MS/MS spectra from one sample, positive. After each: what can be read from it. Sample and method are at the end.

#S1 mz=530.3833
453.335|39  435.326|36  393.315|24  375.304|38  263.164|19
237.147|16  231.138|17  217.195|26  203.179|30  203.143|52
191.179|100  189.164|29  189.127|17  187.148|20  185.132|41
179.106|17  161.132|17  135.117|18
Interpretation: Fragments with one fitting formula: 161.132 C12H17+, 135.117 C10H15+. Elutes at 412 s.

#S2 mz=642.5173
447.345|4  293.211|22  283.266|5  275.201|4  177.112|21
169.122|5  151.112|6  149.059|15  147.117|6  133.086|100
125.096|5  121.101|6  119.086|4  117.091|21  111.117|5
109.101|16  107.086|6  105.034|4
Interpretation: Fragments with one fitting formula: 151.112 C10H15O+, 147.117 C11H15+, 133.086 C6H13O3+, 125.096 C8H13O+, 117.091 C6H13O2+, 109.101 C8H13+. Commonly read as 133.086 (polyethylene glycol unit), though other structures fit. Elutes at 413 s.

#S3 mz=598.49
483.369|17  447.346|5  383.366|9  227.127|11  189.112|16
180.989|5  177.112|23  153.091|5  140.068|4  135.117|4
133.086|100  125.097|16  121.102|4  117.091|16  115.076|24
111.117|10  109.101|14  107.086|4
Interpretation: Fragments with one fitting formula: 133.086 C6H13O3+, 125.097 C8H13O+, 117.091 C6H13O2+, 115.076 C6H11O2+, 111.117 C8H15+, 109.101 C8H13+. Commonly read as 133.086 (polyethylene glycol unit), though other structures fit. Elutes at 414 s.

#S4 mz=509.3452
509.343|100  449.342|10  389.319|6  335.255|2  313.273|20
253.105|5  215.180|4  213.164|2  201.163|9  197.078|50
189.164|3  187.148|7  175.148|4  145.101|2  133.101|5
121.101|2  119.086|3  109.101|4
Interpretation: Fragments with one fitting formula: 133.101 C10H13+, 119.086 C9H11+, 109.101 C8H13+. Elutes at 415 s.

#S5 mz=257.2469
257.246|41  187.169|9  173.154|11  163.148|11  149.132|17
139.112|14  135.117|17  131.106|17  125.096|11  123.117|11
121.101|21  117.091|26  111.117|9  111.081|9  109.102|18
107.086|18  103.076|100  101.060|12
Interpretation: Fragments with one fitting formula: 173.154 C10H21O2+, 117.091 C6H13O2+, 111.117 C8H15+, 103.076 C5H11O2+, 101.060 C5H9O2+. Elutes at 415 s.

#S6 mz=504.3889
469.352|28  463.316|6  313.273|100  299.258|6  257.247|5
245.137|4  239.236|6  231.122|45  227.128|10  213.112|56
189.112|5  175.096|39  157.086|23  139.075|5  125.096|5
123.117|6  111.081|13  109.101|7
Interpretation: Fragments with one fitting formula: 157.086 C8H13O3+, 123.117 C9H15+, 111.081 C7H11O+, 109.101 C8H13+. Elutes at 415 s.

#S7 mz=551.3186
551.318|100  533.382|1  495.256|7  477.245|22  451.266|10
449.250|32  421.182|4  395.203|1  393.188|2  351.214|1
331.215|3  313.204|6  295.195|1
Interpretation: No annotation. Elutes at 416 s.

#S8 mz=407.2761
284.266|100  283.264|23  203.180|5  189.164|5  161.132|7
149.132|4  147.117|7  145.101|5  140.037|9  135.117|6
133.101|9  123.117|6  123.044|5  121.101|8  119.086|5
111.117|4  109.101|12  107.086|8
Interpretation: Fragments with one fitting formula: 161.132 C12H17+, 147.117 C11H15+, 135.117 C10H15+, 133.101 C10H13+, 123.117 C9H15+, 123.044 C7H7O2+, 119.086 C9H11+, 109.101 C8H13+, 107.086 C8H11+. Elutes at 417 s.

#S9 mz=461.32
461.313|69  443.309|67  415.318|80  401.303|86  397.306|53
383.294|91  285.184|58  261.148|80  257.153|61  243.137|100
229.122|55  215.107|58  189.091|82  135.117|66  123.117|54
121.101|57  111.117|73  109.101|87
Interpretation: Fragments with one fitting formula: 135.117 C10H15+, 123.117 C9H15+, 111.117 C8H15+, 109.101 C8H13+. Elutes at 417 s.

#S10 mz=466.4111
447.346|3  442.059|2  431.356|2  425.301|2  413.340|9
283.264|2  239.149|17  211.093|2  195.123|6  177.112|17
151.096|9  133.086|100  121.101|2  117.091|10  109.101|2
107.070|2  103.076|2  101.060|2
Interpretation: Fragments with one fitting formula: 133.086 C6H13O3+, 117.091 C6H13O2+. Commonly read as 133.086 (polyethylene glycol unit), though other structures fit. Elutes at 417 s.

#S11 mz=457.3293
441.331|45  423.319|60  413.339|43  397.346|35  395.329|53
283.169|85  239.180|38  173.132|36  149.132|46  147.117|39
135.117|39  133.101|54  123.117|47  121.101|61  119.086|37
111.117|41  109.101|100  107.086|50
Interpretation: Fragments with one fitting formula: 173.132 C13H17+, 149.132 C11H17+, 147.117 C11H15+, 135.117 C10H15+, 133.101 C10H13+, 123.117 C9H15+, 119.086 C9H11+, 111.117 C8H15+, 109.101 C8H13+, 107.086 C8H11+. Elutes at 418 s.

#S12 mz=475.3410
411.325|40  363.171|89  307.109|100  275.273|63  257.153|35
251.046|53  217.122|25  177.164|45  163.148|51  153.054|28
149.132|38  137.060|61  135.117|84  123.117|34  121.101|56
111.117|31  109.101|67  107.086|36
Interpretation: Fragments with one fitting formula: 163.148 C12H19+, 153.054 C8H9O3+, 149.132 C11H17+, 135.117 C10H15+, 123.117 C9H15+, 111.117 C8H15+, 109.101 C8H13+, 107.086 C8H11+. Elutes at 418 s.

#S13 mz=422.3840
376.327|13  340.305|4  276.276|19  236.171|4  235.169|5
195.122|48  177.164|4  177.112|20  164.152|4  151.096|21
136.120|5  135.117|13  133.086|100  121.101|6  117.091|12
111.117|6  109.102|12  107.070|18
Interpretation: Fragments with one fitting formula: 135.117 C10H15+, 133.086 C6H13O3+, 117.091 C6H13O2+, 111.117 C8H15+, 109.102 C8H13+, 107.070 C4H11O3+. Commonly read as 133.086 (polyethylene glycol unit), though other structures fit. Elutes at 419 s.

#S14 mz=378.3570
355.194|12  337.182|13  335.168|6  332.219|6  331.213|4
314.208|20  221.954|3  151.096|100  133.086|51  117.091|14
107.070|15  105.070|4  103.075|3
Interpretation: Fragments with one fitting formula: 133.086 C6H13O3+, 117.091 C6H13O2+, 107.070 C4H11O3+. Commonly read as 133.086 (polyethylene glycol unit), though other structures fit. Elutes at 419 s.

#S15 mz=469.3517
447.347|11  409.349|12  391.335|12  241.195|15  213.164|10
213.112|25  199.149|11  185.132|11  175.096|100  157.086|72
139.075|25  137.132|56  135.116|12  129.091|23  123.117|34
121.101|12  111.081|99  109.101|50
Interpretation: Fragments with one fitting formula: 157.086 C8H13O3+, 137.132 C10H17+, 135.116 C10H15+, 129.091 C7H13O2+, 123.117 C9H15+, 111.081 C7H11O+, 109.101 C8H13+. Elutes at 420 s.

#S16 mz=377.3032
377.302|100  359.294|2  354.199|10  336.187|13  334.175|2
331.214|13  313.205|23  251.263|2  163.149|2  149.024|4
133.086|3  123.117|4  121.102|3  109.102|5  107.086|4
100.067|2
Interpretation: Fragments with one fitting formula: 123.117 C9H15+, 109.102 C8H13+, 107.086 C8H11+. Elutes at 420 s.

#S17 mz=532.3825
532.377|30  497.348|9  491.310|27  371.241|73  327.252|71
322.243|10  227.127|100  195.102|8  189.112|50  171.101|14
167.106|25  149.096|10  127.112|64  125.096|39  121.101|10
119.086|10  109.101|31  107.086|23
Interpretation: Fragments with one fitting formula: 149.096 C10H13O+, 127.112 C8H15O+, 125.096 C8H13O+, 119.086 C9H11+, 109.101 C8H13+, 107.086 C8H11+. Elutes at 420 s.

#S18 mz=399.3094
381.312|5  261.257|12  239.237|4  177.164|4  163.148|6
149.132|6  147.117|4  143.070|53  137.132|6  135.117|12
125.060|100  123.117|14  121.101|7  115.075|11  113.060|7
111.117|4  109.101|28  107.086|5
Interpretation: Fragments with one fitting formula: 163.148 C12H19+, 149.132 C11H17+, 143.070 C7H11O3+, 137.132 C10H17+, 135.117 C10H15+, 125.060 C7H9O2+, 123.117 C9H15+, 115.075 C6H11O2+, 113.060 C6H9O2+, 109.101 C8H13+, 107.086 C8H11+. Elutes at 421 s.

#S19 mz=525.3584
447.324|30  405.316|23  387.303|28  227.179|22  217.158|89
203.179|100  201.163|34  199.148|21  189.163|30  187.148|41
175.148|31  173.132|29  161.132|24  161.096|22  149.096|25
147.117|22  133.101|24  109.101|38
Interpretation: Fragments with one fitting formula: 173.132 C13H17+, 161.132 C12H17+, 147.117 C11H15+, 133.101 C10H13+, 109.101 C8H13+. Elutes at 421 s.

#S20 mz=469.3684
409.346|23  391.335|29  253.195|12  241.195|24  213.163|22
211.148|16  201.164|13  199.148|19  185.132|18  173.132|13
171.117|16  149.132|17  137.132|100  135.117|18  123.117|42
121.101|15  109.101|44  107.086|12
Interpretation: Fragments with one fitting formula: 173.132 C13H17+, 171.117 C13H15+, 149.132 C11H17+, 137.132 C10H17+, 135.117 C10H15+, 123.117 C9H15+, 109.101 C8H13+, 107.086 C8H11+. Elutes at 422 s.

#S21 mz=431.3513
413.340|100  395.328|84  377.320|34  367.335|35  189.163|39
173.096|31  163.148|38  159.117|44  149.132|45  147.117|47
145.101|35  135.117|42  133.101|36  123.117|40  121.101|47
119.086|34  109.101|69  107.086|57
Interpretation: Fragments with one fitting formula: 163.148 C12H19+, 159.117 C12H15+, 149.132 C11H17+, 147.117 C11H15+, 145.101 C11H13+, 135.117 C10H15+, 133.101 C10H13+, 123.117 C9H15+, 119.086 C9H11+, 109.101 C8H13+, 107.086 C8H11+. Elutes at 422 s.

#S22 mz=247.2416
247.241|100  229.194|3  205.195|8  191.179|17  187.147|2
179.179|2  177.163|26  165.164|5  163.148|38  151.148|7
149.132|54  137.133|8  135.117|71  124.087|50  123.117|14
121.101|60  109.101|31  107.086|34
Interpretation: Fragments with one fitting formula: 165.164 C12H21+, 163.148 C12H19+, 151.148 C11H19+, 149.132 C11H17+, 137.133 C10H17+, 135.117 C10H15+, 123.117 C9H15+, 109.101 C8H13+, 107.086 C8H11+. Elutes at 423 s.

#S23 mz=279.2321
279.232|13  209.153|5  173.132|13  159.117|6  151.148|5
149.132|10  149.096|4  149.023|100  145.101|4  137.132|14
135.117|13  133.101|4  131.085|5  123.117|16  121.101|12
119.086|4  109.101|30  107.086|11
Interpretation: Fragments with one fitting formula: 149.132 C11H17+, 137.132 C10H17+, 135.117 C10H15+, 123.117 C9H15+, 109.101 C8H13+, 107.086 C8H11+. Elutes at 423 s.

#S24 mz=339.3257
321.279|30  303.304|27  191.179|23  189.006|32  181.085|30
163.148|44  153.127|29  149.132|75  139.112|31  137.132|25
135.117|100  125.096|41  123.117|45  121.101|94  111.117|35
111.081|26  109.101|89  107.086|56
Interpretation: Fragments with one fitting formula: 139.112 C9H15O+, 137.132 C10H17+, 135.117 C10H15+, 125.096 C8H13O+, 123.117 C9H15+, 111.117 C8H15+, 111.081 C7H11O+, 109.101 C8H13+, 107.086 C8H11+. Elutes at 423 s.

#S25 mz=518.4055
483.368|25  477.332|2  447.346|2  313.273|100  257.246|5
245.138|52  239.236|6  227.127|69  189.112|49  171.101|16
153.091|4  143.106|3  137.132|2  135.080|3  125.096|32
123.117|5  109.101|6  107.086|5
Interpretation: Fragments with one fitting formula: 125.096 C8H13O+, 123.117 C9H15+, 109.101 C8H13+, 107.086 C8H11+. Elutes at 424 s.

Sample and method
The study covers: Homo sapiens, Felis catus
Instrument: qExactive
Study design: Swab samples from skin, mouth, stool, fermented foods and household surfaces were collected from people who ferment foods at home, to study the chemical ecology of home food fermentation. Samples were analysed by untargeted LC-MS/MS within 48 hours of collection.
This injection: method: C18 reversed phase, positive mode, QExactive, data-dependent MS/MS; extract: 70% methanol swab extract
Dataset: Fermentation Festival Samples GNPS
